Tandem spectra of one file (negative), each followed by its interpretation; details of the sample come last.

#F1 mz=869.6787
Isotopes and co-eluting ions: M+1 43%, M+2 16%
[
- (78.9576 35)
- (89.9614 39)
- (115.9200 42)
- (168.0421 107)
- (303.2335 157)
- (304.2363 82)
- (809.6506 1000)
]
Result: Ion formula probably C49H94N2O8P-. Eluted at 694 s. Collision energy 25.

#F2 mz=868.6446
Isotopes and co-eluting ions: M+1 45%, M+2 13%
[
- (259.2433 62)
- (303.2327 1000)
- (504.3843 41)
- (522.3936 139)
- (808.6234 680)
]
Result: Probably PC O-40:4, C48H90NO7P, as [M+HCOO]-. Eluted at 696 s. Collision energy 25.
Peaks:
  808.6234: C47H87NO7P- (loss of C2H4O2)
  522.3936: C27H57NO6P-
  303.2327: C20H31O2-
  259.2433: C19H31-

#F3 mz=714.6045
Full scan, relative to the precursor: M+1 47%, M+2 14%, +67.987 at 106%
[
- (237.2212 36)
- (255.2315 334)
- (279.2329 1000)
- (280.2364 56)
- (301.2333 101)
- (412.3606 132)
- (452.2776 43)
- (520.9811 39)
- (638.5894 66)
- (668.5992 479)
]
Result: Ion formula probably C45H80NO5-. Eluted at 702 s. Collision energy 25.
Peaks:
  668.5992: C44H78NO3- (loss of CH2O2)
  638.5894: C43H76NO2- (loss of C2H4O3)
  279.2329: C18H31O2-

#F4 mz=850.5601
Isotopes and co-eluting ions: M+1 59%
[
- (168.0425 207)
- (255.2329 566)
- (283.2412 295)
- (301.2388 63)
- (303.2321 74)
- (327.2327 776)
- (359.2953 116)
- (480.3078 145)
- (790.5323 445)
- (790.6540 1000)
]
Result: The ion is C47H81NO10P-. Class: Glycerophospholipids. Eluted at 691 s. Collision energy 25.
Peaks:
  480.3078: C23H47NO7P-
  359.2953: C24H39O2-
  327.2327: C22H31O2-
  303.2321: C20H31O2-
  301.2388: C17H33O4-
  255.2329: C16H31O2-
  168.0425: C4H11NO4P-

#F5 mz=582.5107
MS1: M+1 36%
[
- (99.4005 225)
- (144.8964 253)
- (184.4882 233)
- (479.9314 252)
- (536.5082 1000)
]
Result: The ion is C35H68NO5-. Eluted at 679 s. Collision energy 25.

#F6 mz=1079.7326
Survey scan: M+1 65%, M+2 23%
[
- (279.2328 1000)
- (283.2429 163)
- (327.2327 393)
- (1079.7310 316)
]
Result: Likely formula C64H105O11P ([M-H]-, ion C64H104O11P-). Eluted at 708 s. Collision energy 25.
Candidates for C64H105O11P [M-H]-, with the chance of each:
  CCC=CCC=CCC=CCC=CCC=CCC=CCCC(=O)OC(COC(=O)CCCCCCCC=CCC=CCCCCC)COP(=O)(O)OCC(CO)OC(=O)CCCCCCCC=CCC=CCCCCC, p=0.30
  CCC=CCC=CCC=CCC=CCC=CCC=CCCC(=O)OCC(COP(=O)(O)OCC(CO)OC(=O)CCCCCCCC=CCC=CCCCCC)OC(=O)CCCCCCCC=CCC=CCCCCC, p=0.24
  something else, p=0.46
Peaks:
  1079.7310: precursor
  327.2327: C22H31O2-
  283.2429: C21H31-
  279.2328: C18H31O2-

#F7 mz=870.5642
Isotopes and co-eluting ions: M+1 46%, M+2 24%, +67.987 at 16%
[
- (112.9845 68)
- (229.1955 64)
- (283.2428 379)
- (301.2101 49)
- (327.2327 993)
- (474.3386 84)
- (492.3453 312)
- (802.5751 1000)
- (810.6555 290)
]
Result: Tentatively the lipid PE O-42:7 (C47H82NO7P, [M-H+HCOONa]-). Another ion of the same compound would help confirm this. Eluted at 687 s. Collision energy 25.
Peaks:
  802.5751: C47H81NO7P- (loss of CHNaO2)
  474.3386: C32H44NO2-
  327.2327: C22H31O2-
  283.2428: C21H31-
  229.1955: C17H25-

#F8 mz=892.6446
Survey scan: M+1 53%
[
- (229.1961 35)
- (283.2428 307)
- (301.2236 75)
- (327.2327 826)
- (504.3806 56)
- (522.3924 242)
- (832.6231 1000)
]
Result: Probably PC O-42:6, C50H90NO7P, as [M+HCOO]-. Eluted at 677 s. Collision energy 25.
Peaks:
  832.6231: C49H87NO7P- (loss of C2H4O2)
  522.3924: C27H57NO6P-
  504.3806: C27H55NO5P-
  327.2327: C22H31O2-
  283.2428: C21H31-

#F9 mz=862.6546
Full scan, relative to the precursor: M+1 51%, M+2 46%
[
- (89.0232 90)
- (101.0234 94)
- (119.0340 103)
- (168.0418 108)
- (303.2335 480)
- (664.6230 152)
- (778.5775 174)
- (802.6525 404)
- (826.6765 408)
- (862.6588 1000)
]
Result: Losses from the precursor: HCl to 826.6765. No formula scored well. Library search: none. Eluted at 707 s. Collision energy 25.

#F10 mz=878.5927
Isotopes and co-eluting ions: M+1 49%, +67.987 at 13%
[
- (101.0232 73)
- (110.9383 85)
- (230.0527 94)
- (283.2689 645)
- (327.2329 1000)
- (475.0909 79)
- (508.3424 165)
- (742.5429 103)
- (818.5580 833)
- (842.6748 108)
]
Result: Likely formula C48H84NO8P ([M+HCOO]-, ion C49H85NO10P-). Some main peaks are unassigned, so the spectrum may be mixed. Eluted at 694 s. Collision energy 25.

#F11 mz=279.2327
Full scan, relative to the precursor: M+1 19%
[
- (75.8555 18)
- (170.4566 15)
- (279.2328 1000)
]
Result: Ion formula probably C18H31O2-. This scan alone may not settle the call. Eluted at 711 s. Collision energy 25.

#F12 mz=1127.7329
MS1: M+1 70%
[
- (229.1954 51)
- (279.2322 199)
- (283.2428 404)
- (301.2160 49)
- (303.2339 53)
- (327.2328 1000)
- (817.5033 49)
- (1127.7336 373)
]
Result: Tentatively CCC=CCC=CCC=CCC=CCC=CCC=CCCC(=O)OCC(COP(=O)(O)OCC(CO)OC(=O)CCCCCCCC=CCC=CCCCCC)OC(=O)CCC=CCC=CCC=CCC=CCC=CCC=CCC or a related isomer (C68H105O11P, [M-H]-). Eluted at 681 s. Collision energy 25.
Candidates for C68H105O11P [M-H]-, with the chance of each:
  CCC=CCC=CCC=CCC=CCC=CCC=CCCC(=O)OCC(COP(=O)(O)OCC(CO)OC(=O)CCCCCCCC=CCC=CCCCCC)OC(=O)CCC=CCC=CCC=CCC=CCC=CCC=CCC, p=0.28
  CCC=CCC=CCC=CCC=CCC=CCC=CCCC(=O)OCC(COP(=O)(O)OCC(CO)OC(=O)CCCCCCC=CCC=CCC=CCC=CCC)OC(=O)CCCCCCC=CCC=CCC=CCC=CCC, p=0.08
  CCC=CCC=CCC=CCC=CCC=CCC=CCCC(=O)OC(CO)COP(=O)(O)OCC(COC(=O)CCCCCCCC=CCC=CCCCCC)OC(=O)CCC=CCC=CCC=CCC=CCC=CCC=CCC, p=0.06
  CCC=CCC=CCC=CCC=CCC=CCC=CCCC(=O)OC(COC(=O)CCCCCCC=CCC=CCC=CCC=CCC)COP(=O)(O)OCC(CO)OC(=O)CCCCCCC=CCC=CCC=CCC=CCC, p=0.03
  something else, p=0.55
Peaks:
  1127.7336: precursor
  327.2328: C22H31O2-
  283.2428: C21H31-
  279.2322: C18H31O2-
  229.1954: C17H25-

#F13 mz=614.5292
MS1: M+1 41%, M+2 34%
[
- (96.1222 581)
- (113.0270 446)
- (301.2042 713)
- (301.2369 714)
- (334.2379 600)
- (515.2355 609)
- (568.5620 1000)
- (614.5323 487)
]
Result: Ion formula probably C37H73ClNO3-. Another ion of the same compound would help confirm this. Some main peaks are unassigned, so the spectrum may be mixed. Eluted at 699 s. Collision energy 25.

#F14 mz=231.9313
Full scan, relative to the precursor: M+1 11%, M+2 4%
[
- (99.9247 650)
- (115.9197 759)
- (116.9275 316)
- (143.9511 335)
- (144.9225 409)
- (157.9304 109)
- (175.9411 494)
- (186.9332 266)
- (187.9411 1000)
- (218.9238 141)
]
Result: Reads as inorganic or metal-containing ion. Eluted at 690 s. Collision energy 25.

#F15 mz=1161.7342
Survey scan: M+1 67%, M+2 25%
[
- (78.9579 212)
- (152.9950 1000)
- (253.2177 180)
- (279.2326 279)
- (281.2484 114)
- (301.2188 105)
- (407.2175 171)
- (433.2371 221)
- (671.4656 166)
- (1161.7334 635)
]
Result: Ion formula probably C61H111O16P2-. Eluted at 693 s. Collision energy 25.
Peaks:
  1161.7334: precursor
  671.4656: C37H68O8P-
  433.2371: C28H33O4-
  281.2484: C18H33O2-
  279.2326: C18H31O2-
  253.2177: C16H29O2-
  152.9950: C3H6O5P-

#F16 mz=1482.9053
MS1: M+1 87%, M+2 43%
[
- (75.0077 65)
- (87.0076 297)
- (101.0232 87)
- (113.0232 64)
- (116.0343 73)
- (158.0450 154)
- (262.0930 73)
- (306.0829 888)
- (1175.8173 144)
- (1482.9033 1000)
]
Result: Tentatively CCCCCCCCCCCCCC=CC(O)C(COC1OC(CO)C(OC2OC(CO)C(OC3OC(CO)C(O)C(O)C3NC(C)=O)C(OC3(C(=O)O)CC(O)C(NC(=O)CO)C(C(O)C(O)CO)O3)C2O)C(O)C1O)NC(=O)CCCCCCCCCCCCCCCCCCCCCCC or a related isomer (C73H133N3O27, [M-H]-). Eluted at 677 s. Collision energy 25.
Candidates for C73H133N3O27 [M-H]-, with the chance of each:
  CCCCCCCCCCCCCC=CC(O)C(COC1OC(CO)C(OC2OC(CO)C(OC3OC(CO)C(O)C(O)C3NC(C)=O)C(OC3(C(=O)O)CC(O)C(NC(=O)CO)C(C(O)C(O)CO)O3)C2O)C(O)C1O)NC(=O)CCCCCCCCCCCCCCCCCCCCCCC, p=0.18
  something else, p=0.82
Peaks:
  1482.9033: precursor
  306.0829: C11H16NO9-
  262.0930: C10H16NO7-
  158.0450: C6H8NO4-
  116.0343: C4H6NO3-

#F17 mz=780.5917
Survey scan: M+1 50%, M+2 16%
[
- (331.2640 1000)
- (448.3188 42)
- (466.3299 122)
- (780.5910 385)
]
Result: Probably PE O-40:4, C45H84NO7P, as [M-H]-. Eluted at 700 s. Collision energy 25.
Peaks:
  780.5910: precursor
  466.3299: C23H49NO6P-
  448.3188: C23H47NO5P-
  331.2640: C22H35O2-

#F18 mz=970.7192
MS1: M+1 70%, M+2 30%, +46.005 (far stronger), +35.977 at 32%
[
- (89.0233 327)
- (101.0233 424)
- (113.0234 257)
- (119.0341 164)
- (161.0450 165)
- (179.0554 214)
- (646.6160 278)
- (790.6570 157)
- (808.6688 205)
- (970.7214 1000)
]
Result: The ion is C54H100NO13-. Eluted at 712 s. Collision energy 25.
Peaks:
  970.7214: precursor
  808.6688: C48H90NO8-
  790.6570: C48H88NO7-
  179.0554: C6H11O6-
  161.0450: C6H9O5-
  119.0341: C4H7O4-
  113.0234: C5H5O3-

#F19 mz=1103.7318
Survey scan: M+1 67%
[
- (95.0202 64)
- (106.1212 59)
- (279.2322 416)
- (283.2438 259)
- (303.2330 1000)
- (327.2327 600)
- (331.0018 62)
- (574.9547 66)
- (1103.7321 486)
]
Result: Likely formula C66H105O11P ([M-H]-, ion C66H104O11P-). Eluted at 698 s. Collision energy 25.
Candidates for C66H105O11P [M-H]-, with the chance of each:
  CCC=CCC=CCC=CCC=CCC=CCC=CCCC(=O)OC(COC(=O)CCCCCCC=CCC=CCC=CCC=CCC)COP(=O)(O)OCC(CO)OC(=O)CCCCCCCC=CCC=CCCCCC, p=0.19
  CCC=CCC=CCC=CCC=CCC=CCC=CCCC(=O)OC(COC(=O)CCCCCCCC=CCC=CCCCCC)COP(=O)(O)OCC(CO)OC(=O)CCCCCCC=CCC=CCC=CCC=CCC, p=0.17
  CCC=CCC=CCC=CCC=CCC=CCC=CCCC(=O)OCC(COP(=O)(O)OCC(CO)OC(=O)CCCCCCCC=CCC=CCCCCC)OC(=O)CCCCCCC=CCC=CCC=CCC=CCC, p=0.15
  something else, p=0.49
Peaks:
  1103.7321: precursor
  331.0018: C15H8O7P-
  327.2327: C22H31O2-
  303.2330: C20H31O2-
  283.2438: C21H31-
  279.2322: C18H31O2-

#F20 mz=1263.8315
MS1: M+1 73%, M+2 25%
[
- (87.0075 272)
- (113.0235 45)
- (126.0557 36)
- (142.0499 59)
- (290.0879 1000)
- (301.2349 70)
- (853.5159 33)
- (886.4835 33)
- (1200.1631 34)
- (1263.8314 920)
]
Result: Likely formula C65H120N2O21 ([M-H]-, ion C65H119N2O21-). Class: Sphingolipids. Eluted at 688 s. Collision energy 25.
Candidates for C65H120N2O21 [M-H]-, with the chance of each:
  GM3 d18:1/24:0, CCCCCCCCCCCCCC=CC(O)C(COC1OC(CO)C(OC2OC(CO)C(O)C(OC3(C(=O)O)CC(O)C(NC(C)=O)C(C(O)C(O)CO)O3)C2O)C(O)C1O)NC(=O)CCCCCCCCCCCCCCCCCCCCCCC, p=0.28
  GM3 d20:1/22:0, CCCCCCCCCCCCCCCC=CC(O)C(COC1OC(CO)C(OC2OC(CO)C(O)C(OC3(C(=O)O)CC(O)C(NC(C)=O)C(C(O)C(O)CO)O3)C2O)C(O)C1O)NC(=O)CCCCCCCCCCCCCCCCCCCCC, p=0.10
  something else, p=0.62
Peaks:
  1263.8314: precursor
  290.0879: C11H16NO8-
  142.0499: C6H8NO3-
  113.0235: C5H5O3-

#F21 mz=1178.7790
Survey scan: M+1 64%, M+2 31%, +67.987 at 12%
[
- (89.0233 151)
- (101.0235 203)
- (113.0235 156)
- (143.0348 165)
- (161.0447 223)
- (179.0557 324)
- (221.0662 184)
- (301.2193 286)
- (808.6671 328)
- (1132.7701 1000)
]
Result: Ion formula probably C61H112NO20-. Eluted at 698 s. Collision energy 25.
Candidates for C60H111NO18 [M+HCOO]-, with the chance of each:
  CCCCCCCCC=CCCCCCCCCCCCCCC(=O)NC(COC1OC(CO)C(OC2OC(CO)C(OC3OC(CO)C(O)C(O)C3O)C(O)C2O)C(O)C1O)C(O)C=CCCCCCCCCCCCCC, p=0.13
  iGb3Cer d18:1/24:1, CCCCCCCCC=CCCCCCCCCCCCCCC(=O)NC(COC1OC(CO)C(OC2OC(CO)C(O)C(OC3OC(CO)C(O)C(O)C3O)C2O)C(O)C1O)C(O)C=CCCCCCCCCCCCCC, p=0.07
  something else, p=0.80
Peaks:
  1132.7701: C60H110NO18- (loss of CH2O2)
  808.6671: C48H90NO8-
  221.0662: C8H13O7-
  179.0557: C6H11O6-
  161.0447: C6H9O5-
  143.0348: C6H7O4-
  113.0235: C5H5O3-
  101.0235: C4H5O3-

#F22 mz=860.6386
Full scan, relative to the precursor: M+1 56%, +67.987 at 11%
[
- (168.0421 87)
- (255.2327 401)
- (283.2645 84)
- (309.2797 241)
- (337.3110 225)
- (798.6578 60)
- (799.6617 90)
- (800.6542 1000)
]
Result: Ion formula probably C47H91NO10P-. Eluted at 710 s. Collision energy 25.
Peaks:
  337.3110: C22H41O2-
  309.2797: C20H37O2-
  283.2645: C18H35O2-
  255.2327: C16H31O2-
  168.0421: C4H11NO4P-

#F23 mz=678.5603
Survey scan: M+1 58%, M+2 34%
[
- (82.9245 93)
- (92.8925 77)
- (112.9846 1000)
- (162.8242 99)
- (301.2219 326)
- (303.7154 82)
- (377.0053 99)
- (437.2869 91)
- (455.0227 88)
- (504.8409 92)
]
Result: Reads as inorganic or metal-containing ion. Eluted at 682 s. Collision energy 25.

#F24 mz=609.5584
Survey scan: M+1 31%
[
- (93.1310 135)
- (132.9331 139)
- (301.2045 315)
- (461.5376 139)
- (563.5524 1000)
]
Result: Ion formula probably C37H73N2O4-. Eluted at 689 s. Collision energy 25.
Peaks:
  563.5524: C36H71N2O2- (loss of CH2O2)

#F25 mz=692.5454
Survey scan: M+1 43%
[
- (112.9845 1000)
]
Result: Ion formula probably C39H75NNaO7-. Another ion of the same compound would help confirm this. Eluted at 700 s. Collision energy 25.
Peaks:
  112.9845: C2H2NaO4-

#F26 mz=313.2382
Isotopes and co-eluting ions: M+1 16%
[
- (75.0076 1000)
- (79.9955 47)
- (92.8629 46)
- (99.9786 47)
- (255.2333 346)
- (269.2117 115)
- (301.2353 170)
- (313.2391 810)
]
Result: Likely formula C18H34O4 ([M-H]-, ion C18H33O4-). Eluted at 704 s. Collision energy 25.

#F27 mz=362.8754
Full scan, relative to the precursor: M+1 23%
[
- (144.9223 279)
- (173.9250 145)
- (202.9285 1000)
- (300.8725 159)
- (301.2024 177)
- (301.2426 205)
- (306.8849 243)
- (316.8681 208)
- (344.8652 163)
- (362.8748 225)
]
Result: Reads as inorganic or metal-containing ion. Eluted at 694 s. Collision energy 25.

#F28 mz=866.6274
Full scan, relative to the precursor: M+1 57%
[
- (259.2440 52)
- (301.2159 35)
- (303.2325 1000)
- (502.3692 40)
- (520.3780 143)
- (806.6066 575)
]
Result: Tentatively the lipid PC O-40:5 (C48H88NO7P, [M+HCOO]-). Eluted at 687 s. Collision energy 25.
Peaks:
  806.6066: C47H85NO7P- (loss of C2H4O2)
  520.3780: C27H55NO6P-
  303.2325: C20H31O2-

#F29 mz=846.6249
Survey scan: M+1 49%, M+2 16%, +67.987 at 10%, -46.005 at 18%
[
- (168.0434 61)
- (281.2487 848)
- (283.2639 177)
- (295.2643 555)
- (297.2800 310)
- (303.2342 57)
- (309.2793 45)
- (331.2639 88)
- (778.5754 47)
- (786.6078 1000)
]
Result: The ion is C46H89NO10P-. Eluted at 685 s. Collision energy 25.
Peaks:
  778.5754: C45H81NO7P- (loss of CH8O3)
  331.2639: C22H35O2-
  309.2793: C20H37O2-
  297.2800: C19H37O2-
  295.2643: C19H35O2-
  283.2639: C18H35O2-
  281.2487: C18H33O2-
  168.0434: C4H11NO4P-

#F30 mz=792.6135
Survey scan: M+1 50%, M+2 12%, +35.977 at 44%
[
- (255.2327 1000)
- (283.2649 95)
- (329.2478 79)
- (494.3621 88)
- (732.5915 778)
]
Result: Tentatively the lipid PC O-34:0 (C42H86NO7P, [M+HCOO]-). Eluted at 689 s. Collision energy 25.
Peaks:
  732.5915: C41H83NO7P- (loss of C2H4O2)
  494.3621: C25H53NO6P-
  329.2478: C22H33O2-
  283.2649: C18H35O2-
  255.2327: C16H31O2-

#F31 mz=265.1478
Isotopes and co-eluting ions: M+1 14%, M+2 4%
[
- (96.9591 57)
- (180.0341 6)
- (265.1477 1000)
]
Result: Likely formula C12H26O4S ([M-H]-, ion C12H25O4S-). This scan alone may not settle the call. Eluted at 699 s. Collision energy 25.
Candidates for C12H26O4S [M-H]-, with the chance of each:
  Dodecyl sulfate, CCCCCCCCCCCCOS(=O)(=O)O, p=0.29
  dodecan-5-yl hydrogen sulfate, CCCCCCCC(CCCC)OS(=O)(=O)O, p=0.03
  dodecan-4-yl hydrogen sulfate, CCCCCCCCC(CCC)OS(=O)(=O)O, p=0.03
  something else, p=0.65
Peaks:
  265.1477: precursor
  96.9591: HO4S-

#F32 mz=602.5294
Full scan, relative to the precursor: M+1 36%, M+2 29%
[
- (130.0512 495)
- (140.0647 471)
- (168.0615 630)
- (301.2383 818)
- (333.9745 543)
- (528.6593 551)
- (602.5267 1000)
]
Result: Ion formula probably C36H73ClNO3-. Another ion of the same compound would help confirm this. Eluted at 691 s. Collision energy 25.

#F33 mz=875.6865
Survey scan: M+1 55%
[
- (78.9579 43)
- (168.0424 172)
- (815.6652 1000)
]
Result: Probably SM 42:1;O3, C47H95N2O7P, as [M+HCOO]-. Eluted at 682 s. Collision energy 25.
Peaks:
  815.6652: C46H92N2O7P- (loss of C2H4O2)
  168.0424: C4H11NO4P-

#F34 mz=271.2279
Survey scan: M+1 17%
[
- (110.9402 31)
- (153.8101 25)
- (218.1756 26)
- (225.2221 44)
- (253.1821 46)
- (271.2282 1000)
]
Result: The ion is C16H31O3-. Eluted at 694 s. Collision energy 25.

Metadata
Mass spectrometer: Thermo Q Exactive Plus Orbitrap
Study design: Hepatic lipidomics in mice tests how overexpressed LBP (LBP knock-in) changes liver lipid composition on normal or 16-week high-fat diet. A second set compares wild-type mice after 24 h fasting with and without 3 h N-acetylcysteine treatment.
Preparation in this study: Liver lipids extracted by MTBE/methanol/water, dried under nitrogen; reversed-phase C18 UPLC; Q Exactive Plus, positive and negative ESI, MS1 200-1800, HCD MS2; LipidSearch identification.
Run type: pooled QC
Method: negative mode, reversed phase C18
Run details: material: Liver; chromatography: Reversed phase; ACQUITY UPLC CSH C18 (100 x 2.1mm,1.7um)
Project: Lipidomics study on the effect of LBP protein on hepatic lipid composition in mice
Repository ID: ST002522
